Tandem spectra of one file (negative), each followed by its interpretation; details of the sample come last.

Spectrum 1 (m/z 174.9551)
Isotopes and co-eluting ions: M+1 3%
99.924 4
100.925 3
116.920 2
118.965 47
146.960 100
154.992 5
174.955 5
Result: Likely calcium adduct ion: CaC3H3O6-. RT 2.8 min. Collision energy 40.

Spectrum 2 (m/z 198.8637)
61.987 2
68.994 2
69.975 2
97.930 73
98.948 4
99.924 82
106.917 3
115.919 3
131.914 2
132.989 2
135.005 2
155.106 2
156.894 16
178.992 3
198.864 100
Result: Reads as inorganic or metal-containing ion. RT 2.1 min. Collision energy 40.

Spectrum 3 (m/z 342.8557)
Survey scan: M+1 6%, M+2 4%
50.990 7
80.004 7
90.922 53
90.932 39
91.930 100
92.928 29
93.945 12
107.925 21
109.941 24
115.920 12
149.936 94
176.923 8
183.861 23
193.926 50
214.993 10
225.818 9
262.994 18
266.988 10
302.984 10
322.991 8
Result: Reads as inorganic or metal-containing ion. RT 2.9 min. Collision energy 40.

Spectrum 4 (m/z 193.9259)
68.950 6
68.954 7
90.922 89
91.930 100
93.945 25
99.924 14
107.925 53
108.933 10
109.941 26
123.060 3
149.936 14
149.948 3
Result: Reads as inorganic or metal-containing ion. RT 2.9 min. Collision energy 40.

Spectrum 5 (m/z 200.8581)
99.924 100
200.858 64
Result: Reads as inorganic or metal-containing ion. RT 3.0 min. Collision energy 40.

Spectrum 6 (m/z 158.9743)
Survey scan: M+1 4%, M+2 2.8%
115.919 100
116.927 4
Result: Reads as inorganic or metal-containing ion. RT 2.9 min. Collision energy 40.

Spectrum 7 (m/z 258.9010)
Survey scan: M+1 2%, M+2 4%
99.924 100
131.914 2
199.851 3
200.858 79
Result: Reads as inorganic or metal-containing ion. RT 3.0 min. Collision energy 40.

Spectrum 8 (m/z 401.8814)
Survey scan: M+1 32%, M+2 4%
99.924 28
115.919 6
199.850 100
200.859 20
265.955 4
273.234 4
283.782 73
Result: Reads as inorganic or metal-containing ion. RT 3.2 min. Collision energy 40.

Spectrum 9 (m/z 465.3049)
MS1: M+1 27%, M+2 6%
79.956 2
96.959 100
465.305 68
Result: The ion is C27H45O4S-. A better scan would help confirm this. RT 2.5 min. Collision energy 40.

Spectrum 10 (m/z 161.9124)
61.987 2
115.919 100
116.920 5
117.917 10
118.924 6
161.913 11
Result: Reads as inorganic or metal-containing ion. RT 3.0 min. Collision energy 40.

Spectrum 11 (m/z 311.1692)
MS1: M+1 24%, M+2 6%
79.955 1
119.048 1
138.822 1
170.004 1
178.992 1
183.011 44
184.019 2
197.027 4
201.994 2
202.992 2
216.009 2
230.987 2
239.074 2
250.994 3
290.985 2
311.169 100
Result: Ion formula probably C17H27O3S-. This spectrum alone may not be enough to confirm it. RT 3.0 min. Collision energy 40.
Peak formulas, by exact mass: 183.011 = C8H7O3S- | 197.027 = C9H9O3S- | 311.169 = C17H27O3S- precursor
Possible structures for C17H28O3S [M-H]- (probability): 4-undecan-3-ylbenzenesulfonic acid, CCCCCCCCC(CC)c1ccc(S(=O)(=O)O)cc1 0.09 | 4-undecan-6-ylbenzenesulfonic acid, CCCCCC(CCCCC)c1ccc(S(=O)(=O)O)cc1 0.08 | C11-LAS, CCCCCCC(CCCC)c1ccc(S(=O)(=O)O)cc1 0.05 | 4-undecan-2-ylbenzenesulfonic acid, CCCCCCCCCC(C)c1ccc(S(=O)(=O)O)cc1 0.05 | other 0.73

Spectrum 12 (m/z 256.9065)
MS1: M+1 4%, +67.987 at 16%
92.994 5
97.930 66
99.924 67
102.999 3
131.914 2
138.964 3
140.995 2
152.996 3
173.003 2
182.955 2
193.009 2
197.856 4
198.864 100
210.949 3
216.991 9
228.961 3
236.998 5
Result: Reads as inorganic or metal-containing ion. RT 2.9 min. Collision energy 40.

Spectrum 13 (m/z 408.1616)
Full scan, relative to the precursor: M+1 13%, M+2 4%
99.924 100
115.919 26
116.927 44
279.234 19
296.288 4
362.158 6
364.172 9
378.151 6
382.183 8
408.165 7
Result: Likely iron adduct ion: FeC17H35NO4Cl-. RT 2.2 min. Collision energy 40.

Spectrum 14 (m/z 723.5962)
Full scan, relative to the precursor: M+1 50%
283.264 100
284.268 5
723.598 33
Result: Ranked ion formulas (unconfirmed): C47H79O5- 0.17. RT 2.9 min. Collision energy 40.

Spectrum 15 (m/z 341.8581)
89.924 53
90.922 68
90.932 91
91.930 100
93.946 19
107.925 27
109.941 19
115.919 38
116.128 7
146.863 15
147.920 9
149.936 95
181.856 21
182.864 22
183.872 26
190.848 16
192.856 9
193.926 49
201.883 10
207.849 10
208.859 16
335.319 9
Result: Reads as inorganic or metal-containing ion. RT 2.9 min. Collision energy 40.

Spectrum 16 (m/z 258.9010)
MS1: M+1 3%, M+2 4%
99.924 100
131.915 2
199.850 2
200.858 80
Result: Reads as inorganic or metal-containing ion. RT 2.2 min. Collision energy 40.

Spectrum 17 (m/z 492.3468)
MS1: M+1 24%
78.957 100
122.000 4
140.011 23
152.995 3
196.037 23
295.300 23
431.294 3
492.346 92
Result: The ion is C25H51NO6P-. RT 3.2 min. Collision energy 40.

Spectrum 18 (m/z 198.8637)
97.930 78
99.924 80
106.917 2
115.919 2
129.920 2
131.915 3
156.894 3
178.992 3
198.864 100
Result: Reads as inorganic or metal-containing ion. RT 2.9 min. Collision energy 40.

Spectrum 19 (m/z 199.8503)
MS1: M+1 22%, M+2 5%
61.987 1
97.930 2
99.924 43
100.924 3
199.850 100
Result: Reads as inorganic or metal-containing ion. RT 2.5 min. Collision energy 40.

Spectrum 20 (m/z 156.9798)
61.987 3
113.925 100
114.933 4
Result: Reads as inorganic or metal-containing ion. A better scan would help confirm this. RT 2.0 min. Collision energy 40.

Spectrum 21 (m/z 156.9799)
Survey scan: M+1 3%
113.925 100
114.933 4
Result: Reads as inorganic or metal-containing ion. A better scan would help confirm this. RT 2.9 min. Collision energy 40.

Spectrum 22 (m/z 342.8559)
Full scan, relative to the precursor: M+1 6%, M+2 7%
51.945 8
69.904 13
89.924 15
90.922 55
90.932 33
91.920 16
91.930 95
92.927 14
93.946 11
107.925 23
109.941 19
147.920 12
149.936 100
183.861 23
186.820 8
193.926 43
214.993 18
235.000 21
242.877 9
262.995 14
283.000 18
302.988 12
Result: Reads as inorganic or metal-containing ion. RT 2.0 min. Collision energy 40.

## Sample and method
Organism or sample type: Mus musculus
Mass spectrometer: Thermo Q Exactive Plus Orbitrap
Treatment: sham surgery (control)
Material: heart
Method: negative ion mode, reversed phase C18
Time: 3 days post-surgery
Genotype: Fgf21 floxed control (wild type)
Sample: timepoint: 3 Days
Title: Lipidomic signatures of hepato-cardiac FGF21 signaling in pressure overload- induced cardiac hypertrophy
